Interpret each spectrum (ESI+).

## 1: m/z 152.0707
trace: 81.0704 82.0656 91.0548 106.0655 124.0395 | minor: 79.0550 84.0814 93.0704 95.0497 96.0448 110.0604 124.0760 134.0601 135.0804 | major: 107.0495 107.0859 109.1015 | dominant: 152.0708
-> Likely formula C8H9NO2 ([M+H]+, ion C8H10NO2+). Retention 4.9 min.
Fragment ions: 79.0550 C6H7+ loss of C2H3NO2 | 81.0704 C6H9+ loss of C2HNO2 | 82.0656 C5H8N+ loss of C3H2O2 | 91.0548 C7H7+ loss of CH3NO2 | 93.0704 C7H9+ loss of CHNO2 | 95.0497 C6H7O+ loss of C2H3NO | 96.0448 C5H6NO+ loss of C3H4O | 106.0655 C7H8N+ loss of CH2O2 | 107.0495 C7H7O+ loss of CH3NO | 110.0604 C6H8NO+ loss of C2H2O | 124.0395 C6H6NO2+ loss of C2H4 | 124.0760 C7H10NO+ loss of CO | 134.0601 C8H8NO+ loss of H2O | 152.0708 C8H10NO2+ (precursor)

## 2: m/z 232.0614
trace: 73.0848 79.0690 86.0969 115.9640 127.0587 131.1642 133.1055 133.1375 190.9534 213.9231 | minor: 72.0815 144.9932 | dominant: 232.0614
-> Likely 3[N-Morpholino]propane sulfonic acid, O=S(=O)(O)CCCN1CCOCC1 (C7H15NO4S, [M+Na]+). This scan alone may not settle the call. Retention 4.9 min.
Chance of each structure for C7H15NO4S [M+Na]+: 3[N-Morpholino]propane sulfonic acid, O=S(=O)(O)CCCN1CCOCC1 (0.81) | not listed (0.19)
Fragment ions: 72.0815 C4H10N+ loss of C3H5NaO4S | 86.0969 C5H12N+ loss of C2H3NaO4S | 127.0587 C7H11S+ loss of H4NNaO4 | 144.9932 C3H6NaO3S+ loss of C4H9NO | 232.0614 C7H15NNaO4S+ (precursor)

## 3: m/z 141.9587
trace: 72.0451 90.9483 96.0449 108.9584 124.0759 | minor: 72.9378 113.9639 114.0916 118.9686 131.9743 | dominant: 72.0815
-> Reads as inorganic or metal-containing ion. This scan alone may not settle the call. Retention 4.9 min.

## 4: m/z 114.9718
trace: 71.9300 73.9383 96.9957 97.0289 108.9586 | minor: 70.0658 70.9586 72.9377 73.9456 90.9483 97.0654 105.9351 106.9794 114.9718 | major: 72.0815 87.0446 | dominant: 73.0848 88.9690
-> Reads as inorganic or metal-containing ion. This scan alone may not settle the call. Retention 5.0 min.

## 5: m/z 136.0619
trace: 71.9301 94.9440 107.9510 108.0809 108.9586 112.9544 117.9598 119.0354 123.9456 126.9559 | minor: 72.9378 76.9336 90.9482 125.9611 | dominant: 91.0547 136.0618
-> Ion formula probably C5H6N5+. Retention 5.0 min.

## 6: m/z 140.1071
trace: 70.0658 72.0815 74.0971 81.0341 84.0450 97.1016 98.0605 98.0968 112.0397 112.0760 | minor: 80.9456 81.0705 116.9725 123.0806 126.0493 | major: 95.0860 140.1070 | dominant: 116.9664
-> The ion is C8H14NO+. Retention 5.0 min.

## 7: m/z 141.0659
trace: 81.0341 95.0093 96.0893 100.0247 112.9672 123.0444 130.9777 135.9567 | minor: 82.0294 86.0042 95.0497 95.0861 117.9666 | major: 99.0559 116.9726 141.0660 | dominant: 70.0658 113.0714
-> Likely formula C6H8N2O2 ([M+H]+, ion C6H9N2O2+). Retention 5.0 min.
Fragment ions: 70.0658 C4H8N+ loss of C2HNO2 | 81.0341 C5H5O+ loss of CH4N2O | 82.0294 C4H4NO+ loss of C2H5NO | 99.0559 C4H7N2O+ loss of C2H2O | 113.0714 C5H9N2O+ loss of CO | 141.0660 C6H9N2O2+ (precursor)

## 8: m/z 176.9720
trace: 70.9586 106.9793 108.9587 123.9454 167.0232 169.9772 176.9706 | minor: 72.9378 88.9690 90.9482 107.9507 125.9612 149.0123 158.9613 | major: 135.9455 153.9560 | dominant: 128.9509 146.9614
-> Reads as inorganic or metal-containing ion. Retention 5.0 min.

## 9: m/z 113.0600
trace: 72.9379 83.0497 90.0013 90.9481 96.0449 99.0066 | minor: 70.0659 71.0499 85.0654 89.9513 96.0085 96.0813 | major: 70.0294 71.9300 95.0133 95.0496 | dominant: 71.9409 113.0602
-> Neutral losses: H2O to 95.0496, CO to 85.0654, C2H2O to 71.0499. Low-mass fragments fit 95.0496 C6H7O+, 85.0654 C5H9O+, 83.0497 C5H7O+. Formula: undetermined. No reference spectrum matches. Retention 5.0 min.

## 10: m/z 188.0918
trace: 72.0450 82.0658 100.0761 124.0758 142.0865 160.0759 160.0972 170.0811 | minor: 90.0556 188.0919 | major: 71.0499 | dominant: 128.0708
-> Likely formula C8H13NO4 ([M+H]+, ion C8H14NO4+). Retention 5.1 min.
Fragment ions: 71.0499 C4H7O+ loss of C4H7NO3 | 72.0450 C3H6NO+ loss of C5H8O3 | 90.0556 C3H8NO2+ loss of C5H6O2 | 100.0761 C5H10NO+ loss of C3H4O3 | 128.0708 C6H10NO2+ loss of C2H4O2 | 142.0865 C7H12NO2+ loss of CH2O2 | 160.0972 C7H14NO3+ loss of CO | 170.0811 C8H12NO3+ loss of H2O | 188.0919 C8H14NO4+ (precursor)

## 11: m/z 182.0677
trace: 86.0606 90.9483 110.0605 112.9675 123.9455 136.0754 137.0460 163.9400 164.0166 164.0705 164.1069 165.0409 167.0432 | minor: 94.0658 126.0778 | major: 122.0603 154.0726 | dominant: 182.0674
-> Likely formula C6H7N5O2 ([M+H]+, ion C6H8N5O2+). Retention 5.1 min.

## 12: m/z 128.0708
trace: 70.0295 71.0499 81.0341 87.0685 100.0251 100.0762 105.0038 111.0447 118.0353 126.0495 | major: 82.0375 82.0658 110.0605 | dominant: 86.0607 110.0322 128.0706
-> The ion is C6H10NO2+. This scan alone may not settle the call. Retention 5.1 min.
Fragment ions: 70.0295 C3H4NO+ loss of C3H6O | 71.0499 C4H7O+ loss of C2H3NO | 81.0341 C5H5O+ loss of CH5NO | 82.0658 C5H8N+ loss of CH2O2 | 86.0607 C4H8NO+ loss of C2H2O | 100.0762 C5H10NO+ loss of CO | 110.0605 C6H8NO+ loss of H2O | 111.0447 C6H7O2+ loss of NH3 | 128.0706 C6H10NO2+ (precursor)

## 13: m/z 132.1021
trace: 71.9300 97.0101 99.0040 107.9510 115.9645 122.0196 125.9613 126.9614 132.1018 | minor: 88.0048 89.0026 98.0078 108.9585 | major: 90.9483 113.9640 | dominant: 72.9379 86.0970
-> [M+H]+ of C6H13NO2; a weak lead is Leucine, CC(C)CC(N)C(=O)O or something close to it. Much of the strong signal is not assigned to this ion. Retention 5.1 min.

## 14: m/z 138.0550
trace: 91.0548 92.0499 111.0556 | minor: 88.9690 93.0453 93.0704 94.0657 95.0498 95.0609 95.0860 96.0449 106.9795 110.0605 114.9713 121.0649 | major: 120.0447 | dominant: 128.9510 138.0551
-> The ion is C7H8NO2+. Retention 5.1 min.

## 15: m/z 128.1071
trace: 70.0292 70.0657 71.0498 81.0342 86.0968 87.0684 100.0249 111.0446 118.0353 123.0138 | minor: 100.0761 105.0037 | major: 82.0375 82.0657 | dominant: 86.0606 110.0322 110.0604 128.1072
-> The ion is C7H14NO+. This scan alone may not settle the call. Retention 5.1 min.

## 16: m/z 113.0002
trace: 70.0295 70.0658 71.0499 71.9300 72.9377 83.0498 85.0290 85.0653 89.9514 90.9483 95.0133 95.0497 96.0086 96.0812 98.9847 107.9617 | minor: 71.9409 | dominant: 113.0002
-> Formula: undetermined. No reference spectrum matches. Retention 5.1 min.

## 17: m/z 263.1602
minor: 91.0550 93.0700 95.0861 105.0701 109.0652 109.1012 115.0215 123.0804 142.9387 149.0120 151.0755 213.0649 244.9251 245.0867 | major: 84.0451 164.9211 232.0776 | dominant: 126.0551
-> Ion formula probably C11H23N2O5+. Another ion of the same compound would help confirm this. Retention 5.1 min.
Fragment ions: 84.0451 C4H6NO+ loss of C7H17NO4 | 91.0550 C7H7+ loss of C4H16N2O5 | 93.0700 C7H9+ loss of C4H14N2O5 | 95.0861 C7H11+ loss of C4H12N2O5 | 105.0701 C8H9+ loss of C3H14N2O5 | 109.0652 C7H9O+ loss of C4H14N2O4 | 109.1012 C8H13+ loss of C3H10N2O5 | 123.0804 C8H11O+ loss of C3H12N2O4 | 126.0551 C6H8NO2+ loss of C5H15NO3 | 151.0755 C9H11O2+ loss of C2H12N2O3

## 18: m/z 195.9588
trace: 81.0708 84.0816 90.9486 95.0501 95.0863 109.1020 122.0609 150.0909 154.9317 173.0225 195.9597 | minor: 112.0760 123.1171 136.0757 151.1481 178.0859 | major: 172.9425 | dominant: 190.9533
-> Formula: undetermined. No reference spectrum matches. Retention 5.1 min.

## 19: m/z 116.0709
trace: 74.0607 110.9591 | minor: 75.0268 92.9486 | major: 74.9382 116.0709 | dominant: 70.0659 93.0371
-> Likely Proline, O=C(O)C1CCCN1 (C5H9NO2, [M+H]+). Much of the strong signal is not assigned to this ion. Retention 5.1 min.

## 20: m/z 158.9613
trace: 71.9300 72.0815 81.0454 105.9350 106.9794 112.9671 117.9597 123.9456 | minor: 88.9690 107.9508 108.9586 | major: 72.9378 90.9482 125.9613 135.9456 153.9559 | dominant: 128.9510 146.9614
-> Reads as inorganic or metal-containing ion. Retention 5.2 min.

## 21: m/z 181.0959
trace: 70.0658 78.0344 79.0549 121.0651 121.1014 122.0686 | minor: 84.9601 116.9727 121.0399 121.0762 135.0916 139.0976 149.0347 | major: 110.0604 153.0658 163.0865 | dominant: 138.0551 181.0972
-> Neutral losses: H2O to 163.0865, C2H4 to 153.0658, CH2O2 to 135.0916. Low-mass fragments fit 163.0865 C9H11N2O+, 153.0658 C7H9N2O2+, 139.0976 C6H11N4+, 138.0551 C7H8NO2+, 135.0916 C8H11N2+, 121.0762 C7H9N2+, 121.0651 C8H9O+, 110.0604 C6H8NO+, 78.0344 C5H4N+. Formula: undetermined. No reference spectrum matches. Retention 5.2 min.

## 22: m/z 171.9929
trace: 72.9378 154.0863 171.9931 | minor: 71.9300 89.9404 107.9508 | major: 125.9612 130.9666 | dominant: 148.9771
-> Reads as inorganic or metal-containing ion. Retention 5.2 min.

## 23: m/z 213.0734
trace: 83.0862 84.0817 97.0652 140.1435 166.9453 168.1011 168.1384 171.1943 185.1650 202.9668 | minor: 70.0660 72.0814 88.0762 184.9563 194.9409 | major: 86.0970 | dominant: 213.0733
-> Low-mass fragments fit 97.0652 C6H9O+. Formula: undetermined. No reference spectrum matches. Retention 5.2 min.

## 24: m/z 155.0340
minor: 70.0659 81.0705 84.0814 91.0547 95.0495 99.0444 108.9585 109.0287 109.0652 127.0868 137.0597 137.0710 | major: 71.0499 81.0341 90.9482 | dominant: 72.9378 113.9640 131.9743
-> Neutral losses: CH2O2 to 109.0287, C2H2O3 to 81.0341. Low-mass fragments fit 109.0287 C6H5O2+, 99.0444 C5H7O2+, 95.0495 C6H7O+, 81.0341 C5H5O+. Formula: undetermined. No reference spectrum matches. Retention 5.2 min.

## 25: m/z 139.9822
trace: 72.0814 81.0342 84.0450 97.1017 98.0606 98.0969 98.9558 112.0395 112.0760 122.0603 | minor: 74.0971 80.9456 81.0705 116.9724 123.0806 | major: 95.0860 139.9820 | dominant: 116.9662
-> Formula: undetermined. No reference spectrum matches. Retention 5.2 min.

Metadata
Sample origin: Streptomyces scabies
MS platform: Q Exactive
Study design: Streptomyces species, including clavulanic acid producers, were grown on solid media and extracted with methanol (M) or PBS. Extracts were compared by untargeted LC-MS/MS to link metabolites to biosynthetic gene clusters. Runs include overexpression and knockout strains versus wild type, several media, environmental samples, media controls and blanks.
This injection: genotype: wild type; extract: methanol; medium: YMS
Data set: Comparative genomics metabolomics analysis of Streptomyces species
